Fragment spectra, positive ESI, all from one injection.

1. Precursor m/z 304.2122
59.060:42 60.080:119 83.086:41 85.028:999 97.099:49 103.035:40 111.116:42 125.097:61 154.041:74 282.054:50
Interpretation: Likely the lipid CAR 8:0;O (C15H29NO5, [M+H]+). Confidence 0.79. Retention 224 s.

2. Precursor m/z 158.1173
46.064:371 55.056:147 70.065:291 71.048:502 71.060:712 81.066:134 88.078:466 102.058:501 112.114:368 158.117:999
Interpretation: Tentative composition C8H16NO2+. Retention 225 s.

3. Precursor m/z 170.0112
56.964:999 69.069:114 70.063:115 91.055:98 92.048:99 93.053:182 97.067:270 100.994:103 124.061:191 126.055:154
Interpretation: No annotation. Retention 226 s.

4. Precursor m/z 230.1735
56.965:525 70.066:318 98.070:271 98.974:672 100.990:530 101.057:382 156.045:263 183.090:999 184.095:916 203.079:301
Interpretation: Tentative composition C12H24NO3+. Much of the strong signal is not assigned to this ion. Retention 222 s.

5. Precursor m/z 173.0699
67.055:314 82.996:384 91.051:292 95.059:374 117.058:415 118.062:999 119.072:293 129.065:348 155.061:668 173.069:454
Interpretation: Neutral losses: H2O to 155.061. Composition C10H9N2O+; not identified further. Another ion of the same compound would help confirm this. Retention 224 s.

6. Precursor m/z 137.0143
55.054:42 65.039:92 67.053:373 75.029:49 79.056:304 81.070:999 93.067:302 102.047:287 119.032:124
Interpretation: Composition C8H6Cl+; not identified further. Another ion of the same compound would help confirm this. Much of the strong signal is not assigned to this ion. Retention 224 s.

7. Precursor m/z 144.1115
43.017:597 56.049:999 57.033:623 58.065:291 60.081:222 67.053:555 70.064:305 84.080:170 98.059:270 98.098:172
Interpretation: Tentative composition C6H14N3O+. Confidence 0.57. Retention 221 s.

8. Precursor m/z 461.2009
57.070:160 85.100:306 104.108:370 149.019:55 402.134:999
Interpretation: Fragments with one fitting formula: 104.108 C5H14NO+, 85.100 C6H13+, 57.070 C4H9+. Retention 222 s.

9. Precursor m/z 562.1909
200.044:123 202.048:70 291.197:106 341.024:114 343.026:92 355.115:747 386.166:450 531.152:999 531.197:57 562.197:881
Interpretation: Neutral losses: CH5N to 531.152. Candidate ion formulas, none certain: C27H32NO12+ 0.35. Retention 224 s.

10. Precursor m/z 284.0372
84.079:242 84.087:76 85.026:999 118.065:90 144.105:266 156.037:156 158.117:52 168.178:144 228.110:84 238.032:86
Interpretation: Candidate ion formulas, none certain: C11H10NO8+ 0.62; C9H11NNaO8+ 0.13. The first would be C11H9NO8 as [M+H]+. Retention 225 s.

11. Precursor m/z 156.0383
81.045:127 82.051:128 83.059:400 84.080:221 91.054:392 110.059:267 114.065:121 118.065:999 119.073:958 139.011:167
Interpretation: Neutral losses: NH3 to 139.011. Retention 227 s.

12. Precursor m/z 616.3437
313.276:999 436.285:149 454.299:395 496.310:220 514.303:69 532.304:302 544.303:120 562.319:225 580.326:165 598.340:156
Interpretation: Neutral losses: 2 H2O to 580.326, C6H12O6 to 436.285. Candidate ion formulas, none certain: C27H55NO12P+ 0.22. Retention 222 s.

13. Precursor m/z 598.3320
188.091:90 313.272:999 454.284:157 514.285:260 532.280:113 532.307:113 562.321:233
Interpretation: Candidate ion formulas, none certain: C27H53NO11P+ 0.20. Retention 222 s.

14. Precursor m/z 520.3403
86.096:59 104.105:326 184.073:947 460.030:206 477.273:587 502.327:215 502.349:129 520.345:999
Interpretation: Neutral losses: H2O to 502.327. Fragments with one fitting formula: 104.105 C5H14NO+, 86.096 C5H12N+. Retention 225 s.

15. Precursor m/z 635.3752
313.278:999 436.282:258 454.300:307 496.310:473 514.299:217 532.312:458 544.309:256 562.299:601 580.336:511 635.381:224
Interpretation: Neutral losses: C3H9NO2 to 544.309. Retention 222 s.

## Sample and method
Study design: Metabolites in vinegar were profiled by UPLC-QTOF-MS.
Preparation in this study: UPLC-QTOF-MS of vinegar, positive mode.
Sample metadata: method: positive mode UPLC-QTOF; run type: pooled QC
Study: Analysis of metabolites in vinegar using UPLC-Qtof-MS
